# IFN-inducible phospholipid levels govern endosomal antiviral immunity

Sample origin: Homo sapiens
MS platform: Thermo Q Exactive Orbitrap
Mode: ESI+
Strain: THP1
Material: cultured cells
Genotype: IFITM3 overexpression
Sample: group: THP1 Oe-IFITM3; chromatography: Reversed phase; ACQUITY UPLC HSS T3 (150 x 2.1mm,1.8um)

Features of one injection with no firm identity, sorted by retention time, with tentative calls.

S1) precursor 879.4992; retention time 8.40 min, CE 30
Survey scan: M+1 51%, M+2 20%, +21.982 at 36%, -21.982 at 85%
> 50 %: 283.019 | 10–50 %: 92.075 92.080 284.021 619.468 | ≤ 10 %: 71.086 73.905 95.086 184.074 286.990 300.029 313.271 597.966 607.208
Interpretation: Tentative composition C45H77NaO13P+. Another ion of the same compound would help confirm this.

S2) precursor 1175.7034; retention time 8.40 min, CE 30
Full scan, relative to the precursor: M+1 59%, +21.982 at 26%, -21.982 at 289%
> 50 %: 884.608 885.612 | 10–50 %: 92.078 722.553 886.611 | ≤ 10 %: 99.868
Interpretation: [M+Na]+ of C57H104N2O21; a weak lead is CCCCCCCCCCC=CC(O)C(COC1OC(CO)C(OC2OC(CO)C(O)C(OC3(C(=O)O)CC(O)C(NC(C)=O)C(C(O)C(O)CO)O3)C2O)C(O)C1O)NC(=O)CCCCCCCCCCCCCCCCCC or something close to it.
Structure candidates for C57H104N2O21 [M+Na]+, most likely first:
  GM3 d18:1/16:0, CCCCCCCCCCCCCC=CC(O)C(COC1OC(CO)C(OC2OC(CO)C(O)C(OC3(C(=O)O)CC(O)C(NC(C)=O)C(C(O)C(O)CO)O3)C2O)C(O)C1O)NC(=O)CCCCCCCCCCCCCCC 30%
  CCCCCCCCCCCC=CC(O)C(COC1OC(CO)C(OC2OC(CO)C(O)C(OC3(C(=O)O)CC(O)C(NC(C)=O)C(C(O)C(O)CO)O3)C2O)C(O)C1O)NC(=O)CCCCCCCCCCCCCCCCC 6%
  GM3 d20:1/14:0, CCCCCCCCCCCCCCCC=CC(O)C(COC1OC(CO)C(OC2OC(CO)C(O)C(OC3(C(=O)O)CC(O)C(NC(C)=O)C(C(O)C(O)CO)O3)C2O)C(O)C1O)NC(=O)CCCCCCCCCCCCC 6%
  CCCCCCCCCCC=CC(O)C(COC1OC(CO)C(OC2OC(CO)C(O)C(OC3(C(=O)O)CC(O)C(NC(C)=O)C(C(O)C(O)CO)O3)C2O)C(O)C1O)NC(=O)CCCCCCCCCCCCCCCCCC 4%
  CCCCCCCCCCCCC=CC(O)C(COC1OC(CO)C(OC2OC(CO)C(O)C(OC3(C(=O)O)CC(O)C(NC(C)=O)C(C(O)C(O)CO)O3)C2O)C(O)C1O)NC(=O)CCCCCCCCCCCCCCCC 3%
  something else 51%
Peaks:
  884.608 C46H87NNaO13+

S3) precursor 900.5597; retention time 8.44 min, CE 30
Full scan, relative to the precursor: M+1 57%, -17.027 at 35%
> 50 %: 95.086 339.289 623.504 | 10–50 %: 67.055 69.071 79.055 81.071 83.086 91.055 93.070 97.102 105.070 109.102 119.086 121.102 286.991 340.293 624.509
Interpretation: Tentative composition C47H83NO13P+. Another ion of the same compound would help confirm this.
Peaks:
  121.102 C9H13+
  119.086 C9H11+
  109.102 C8H13+
  105.070 C8H9+
  97.102 C7H13+
  95.086 C7H11+
  93.070 C7H9+
  91.055 C7H7+
  83.086 C6H11+
  81.071 C6H9+
  79.055 C6H7+
  69.071 C5H9+
  67.055 C5H7+

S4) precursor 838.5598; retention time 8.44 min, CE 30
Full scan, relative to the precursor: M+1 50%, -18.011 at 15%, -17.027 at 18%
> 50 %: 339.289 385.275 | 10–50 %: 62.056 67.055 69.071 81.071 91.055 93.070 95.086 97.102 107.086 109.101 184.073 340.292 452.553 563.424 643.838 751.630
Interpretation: The ion is C46H81NO10P+.
Peaks:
  563.424 C34H60O4P+
  184.073 C5H15NO4P+
  109.101 C8H13+
  107.086 C8H11+
  97.102 C7H13+
  95.086 C7H11+
  93.070 C7H9+
  91.055 C7H7+
  81.071 C6H9+
  69.071 C5H9+
  67.055 C5H7+

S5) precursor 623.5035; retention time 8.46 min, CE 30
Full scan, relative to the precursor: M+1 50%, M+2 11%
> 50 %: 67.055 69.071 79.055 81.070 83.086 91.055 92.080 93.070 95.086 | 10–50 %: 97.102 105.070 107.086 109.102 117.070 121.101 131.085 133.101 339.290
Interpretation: Tentative composition C41H67O4+.
Peaks:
  339.290 C21H39O3+
  133.101 C10H13+
  131.085 C10H11+
  121.101 C9H13+
  117.070 C9H9+
  109.102 C8H13+
  107.086 C8H11+
  105.070 C8H9+
  97.102 C7H13+
  95.086 C7H11+
  93.070 C7H9+
  91.055 C7H7+
  83.086 C6H11+
  81.070 C6H9+
  79.055 C6H7+
  69.071 C5H9+
  67.055 C5H7+

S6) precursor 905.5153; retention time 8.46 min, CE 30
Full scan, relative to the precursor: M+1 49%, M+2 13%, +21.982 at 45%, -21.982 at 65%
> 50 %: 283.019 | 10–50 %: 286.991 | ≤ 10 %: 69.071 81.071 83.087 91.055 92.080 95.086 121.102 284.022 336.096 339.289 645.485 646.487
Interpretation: Tentative composition C47H79NaO13P+.

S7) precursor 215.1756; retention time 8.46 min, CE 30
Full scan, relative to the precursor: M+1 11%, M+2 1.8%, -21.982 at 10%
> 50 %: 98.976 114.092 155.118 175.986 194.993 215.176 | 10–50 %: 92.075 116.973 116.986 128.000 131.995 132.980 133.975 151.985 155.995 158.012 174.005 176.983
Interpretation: Tentative composition C11H23N2O2+. The call may need more than this one scan. Some main peaks are unassigned, so the spectrum may be mixed.

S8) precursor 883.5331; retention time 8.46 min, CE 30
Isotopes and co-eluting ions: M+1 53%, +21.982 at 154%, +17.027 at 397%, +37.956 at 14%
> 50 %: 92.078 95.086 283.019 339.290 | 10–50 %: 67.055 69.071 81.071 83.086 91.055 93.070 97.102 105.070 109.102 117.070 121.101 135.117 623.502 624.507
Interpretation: Tentative composition C47H80O13P+. Another ion of the same compound would help confirm this.
Peaks:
  623.502 C34H72O7P+
  339.290 C21H39O3+
  135.117 C10H15+
  121.101 C9H13+
  117.070 C9H9+
  109.102 C8H13+
  105.070 C8H9+
  97.102 C7H13+
  95.086 C7H11+
  93.070 C7H9+
  91.055 C7H7+
  83.086 C6H11+
  81.071 C6H9+
  69.071 C5H9+
  67.055 C5H7+

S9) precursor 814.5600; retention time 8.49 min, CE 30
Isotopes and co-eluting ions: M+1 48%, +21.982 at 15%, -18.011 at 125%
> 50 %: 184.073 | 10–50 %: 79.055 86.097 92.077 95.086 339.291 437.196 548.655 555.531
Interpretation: Ion C44H81NO10P+, likely [M+H-H2O]+ of C44H82NO11P; structure open.
Structure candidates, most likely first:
  p-isopgf2-pc, CCCCCCCCCCCCCCCC(=O)OCC(COP(=O)([O-])OCC[N+](C)(C)C)OC(=O)CCCC=CCC1C(O)CC(O)C1C=CC(O)CCCCC as [M+H-H2O]+ 20%
  CCCCCCCCCCCCCCC=COCC(COP(=O)([O-])OCC[N+](C)(C)C)OC(=O)CCCC=CCC1C(O)CC(=O)C1C=CC(O)CCCCC as [M+H]+ 5%
  CCCCCCCCCCCCCCC=COC(COC(=O)CCCC=CCC1C(=O)CC(O)C1C=CC(O)CCCCC)COP(=O)([O-])OCC[N+](C)(C)C as [M+H]+ 3%
  something else 72%
Peaks:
  339.291 C21H39O3+
  184.073 C9H12O4+•
  95.086 C7H11+
  86.097 C5H12N+
  79.055 C6H7+

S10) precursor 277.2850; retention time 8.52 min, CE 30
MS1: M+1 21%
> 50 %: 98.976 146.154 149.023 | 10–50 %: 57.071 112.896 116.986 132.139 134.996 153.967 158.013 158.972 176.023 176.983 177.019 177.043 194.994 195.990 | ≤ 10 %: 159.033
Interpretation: Fragments with one fitting formula: 146.154 C8H20NO+, 132.139 C7H18NO+, 57.071 C4H9+. No confident formula. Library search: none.

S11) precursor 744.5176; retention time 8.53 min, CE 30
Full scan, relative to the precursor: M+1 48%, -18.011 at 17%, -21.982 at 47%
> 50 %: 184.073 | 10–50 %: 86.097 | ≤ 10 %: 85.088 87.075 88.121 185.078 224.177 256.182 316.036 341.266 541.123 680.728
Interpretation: A weak lead: PC 32:3;O, C40H74NO9P, [M+H]+.
Peaks:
  184.073 C5H15NO4P+
  86.097 C5H12N+

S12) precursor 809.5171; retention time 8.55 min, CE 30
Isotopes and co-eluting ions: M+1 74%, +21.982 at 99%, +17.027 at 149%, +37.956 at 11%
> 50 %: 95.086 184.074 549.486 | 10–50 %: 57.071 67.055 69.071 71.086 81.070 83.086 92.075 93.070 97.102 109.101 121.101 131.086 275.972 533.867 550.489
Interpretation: Fragments with one fitting formula: 131.086 C10H11+, 121.101 C9H13+, 109.101 C8H13+, 97.102 C7H13+, 95.086 C7H11+, 93.070 C7H9+, 83.086 C6H11+, 81.070 C6H9+, 71.086 C5H11+, 69.071 C5H9+, 67.055 C5H7+, 57.071 C4H9+. No confident formula. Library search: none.

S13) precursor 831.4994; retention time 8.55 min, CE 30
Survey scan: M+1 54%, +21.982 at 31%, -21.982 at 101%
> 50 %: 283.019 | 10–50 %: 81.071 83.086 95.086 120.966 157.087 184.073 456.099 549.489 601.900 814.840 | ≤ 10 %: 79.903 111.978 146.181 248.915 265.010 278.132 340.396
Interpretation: Tentative composition C41H77NaO13P+.

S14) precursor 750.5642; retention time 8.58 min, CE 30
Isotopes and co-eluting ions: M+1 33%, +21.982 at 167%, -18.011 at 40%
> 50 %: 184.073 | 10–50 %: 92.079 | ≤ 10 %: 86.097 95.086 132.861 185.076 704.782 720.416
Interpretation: Tentative composition C40H81NO9P+.
Structure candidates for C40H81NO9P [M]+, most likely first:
  CCCCCCCCCCCCCCCC(=O)OC(C(=O)CCCCCCCCCCCCCCC)C(COP(=O)(O)OCC[N+](C)(C)C)OO 12%
  something else 88%
Peaks:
  184.073 C5H15NO4P+
  95.086 C7H11+
  86.097 C5H12N+

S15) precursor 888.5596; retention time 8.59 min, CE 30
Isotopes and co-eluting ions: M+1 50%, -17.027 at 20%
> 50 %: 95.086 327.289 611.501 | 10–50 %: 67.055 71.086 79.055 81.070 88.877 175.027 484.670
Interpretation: Tentative composition C46H83NO13P+. Another ion of the same compound would help confirm this.
Peaks:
  611.501 C33H72O7P+
  175.027 C9H5NO3+•
  95.086 C7H11+
  81.070 C6H9+
  79.055 C6H7+
  71.086 C5H11+
  67.055 C5H7+

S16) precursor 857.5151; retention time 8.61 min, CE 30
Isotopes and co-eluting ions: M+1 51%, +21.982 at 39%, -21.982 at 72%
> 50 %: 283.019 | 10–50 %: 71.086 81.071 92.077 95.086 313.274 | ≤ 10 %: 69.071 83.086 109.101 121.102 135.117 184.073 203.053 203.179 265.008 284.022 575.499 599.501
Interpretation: Tentative composition C43H79NaO13P+.

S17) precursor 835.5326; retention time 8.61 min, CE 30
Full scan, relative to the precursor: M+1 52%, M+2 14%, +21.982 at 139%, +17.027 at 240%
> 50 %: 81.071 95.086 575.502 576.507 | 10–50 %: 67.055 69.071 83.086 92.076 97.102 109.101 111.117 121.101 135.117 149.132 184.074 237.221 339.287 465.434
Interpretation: Tentative composition C43H80O13P+.
Peaks:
  465.434 C30H57O3+
  237.221 C16H29O+
  184.074 C9H12O4+•
  149.132 C11H17+
  135.117 C10H15+
  121.101 C9H13+
  111.117 C8H15+
  109.101 C8H13+
  97.102 C7H13+
  95.086 C7H11+
  83.086 C6H11+
  81.071 C6H9+
  69.071 C5H9+
  67.055 C5H7+

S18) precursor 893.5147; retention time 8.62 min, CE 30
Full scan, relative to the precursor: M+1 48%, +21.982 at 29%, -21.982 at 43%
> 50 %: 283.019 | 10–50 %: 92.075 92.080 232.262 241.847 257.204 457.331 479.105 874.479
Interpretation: Ion C46H79NaO13P+, likely [M+Na]+ of C46H79O13P; structure open. Likely class: Glycerophospholipids.
Peaks:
  283.019 C6H13NaO9P+

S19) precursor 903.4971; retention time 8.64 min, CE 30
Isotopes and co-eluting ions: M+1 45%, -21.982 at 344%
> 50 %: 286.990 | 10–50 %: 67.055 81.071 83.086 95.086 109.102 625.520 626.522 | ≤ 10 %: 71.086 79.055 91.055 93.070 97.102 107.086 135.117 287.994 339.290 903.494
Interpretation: Fragments with one fitting formula: 135.117 C10H15+, 109.102 C8H13+, 107.086 C8H11+, 97.102 C7H13+, 95.086 C7H11+, 93.070 C7H9+, 91.055 C7H7+, 83.086 C6H11+, 81.071 C6H9+, 79.055 C6H7+, 71.086 C5H11+, 67.055 C5H7+. No confident formula. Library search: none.

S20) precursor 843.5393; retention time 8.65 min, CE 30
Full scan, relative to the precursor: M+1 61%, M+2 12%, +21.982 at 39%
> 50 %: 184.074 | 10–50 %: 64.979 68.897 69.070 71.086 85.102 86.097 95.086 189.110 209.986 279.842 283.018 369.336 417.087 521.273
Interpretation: Fragments with one fitting formula: 95.086 C7H11+, 86.097 C5H12N+, 85.102 C6H13+, 71.086 C5H11+, 69.070 C5H9+. No confident formula. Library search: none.

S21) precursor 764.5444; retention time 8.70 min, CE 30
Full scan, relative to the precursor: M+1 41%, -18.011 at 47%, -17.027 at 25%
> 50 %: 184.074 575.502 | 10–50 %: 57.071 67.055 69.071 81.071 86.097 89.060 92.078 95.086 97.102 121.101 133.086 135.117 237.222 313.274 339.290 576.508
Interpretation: Tentative composition C40H79NO10P+.
Peaks:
  339.290 C21H39O3+
  313.274 C19H37O3+
  237.222 C16H29O+
  184.074 C5H15NO4P+
  135.117 C10H15+
  121.101 C9H13+
  97.102 C7H13+
  95.086 C7H11+
  81.071 C6H9+
  69.071 C5H9+
  67.055 C5H7+
  57.071 C4H9+

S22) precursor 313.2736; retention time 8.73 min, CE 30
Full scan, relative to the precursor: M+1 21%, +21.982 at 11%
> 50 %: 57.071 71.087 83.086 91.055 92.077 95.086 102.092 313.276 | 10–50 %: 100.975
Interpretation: Tentative composition C19H37O3+.
Structure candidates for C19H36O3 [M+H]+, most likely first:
  Octadecanoic acid, 8-oxo-, methyl ester, CCCCCCCCCCC(=O)CCCCCCC(=O)OC 14%
  something else 86%
Peaks:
  313.276 precursor
  95.086 C7H11+
  91.055 C7H7+
  83.086 C6H11+
  71.087 C5H11+
  57.071 C4H9+

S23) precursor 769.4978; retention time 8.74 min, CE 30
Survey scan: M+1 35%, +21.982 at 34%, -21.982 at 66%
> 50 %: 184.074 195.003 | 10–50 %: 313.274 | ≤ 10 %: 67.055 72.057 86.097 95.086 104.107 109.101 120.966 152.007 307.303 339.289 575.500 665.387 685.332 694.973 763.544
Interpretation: Fragments with one fitting formula: 95.086 C7H11+, 86.097 C5H12N+. No confident formula. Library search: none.

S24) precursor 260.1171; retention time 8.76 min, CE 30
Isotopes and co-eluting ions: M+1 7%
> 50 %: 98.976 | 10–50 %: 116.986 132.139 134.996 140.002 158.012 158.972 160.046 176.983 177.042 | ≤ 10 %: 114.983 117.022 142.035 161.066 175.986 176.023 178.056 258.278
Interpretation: Fragments with one fitting formula: 132.139 C7H18NO+. No confident formula. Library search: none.

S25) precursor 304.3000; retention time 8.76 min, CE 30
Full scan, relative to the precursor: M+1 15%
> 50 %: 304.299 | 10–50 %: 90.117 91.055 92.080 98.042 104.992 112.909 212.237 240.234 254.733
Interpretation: Tentative composition C21H38N+.
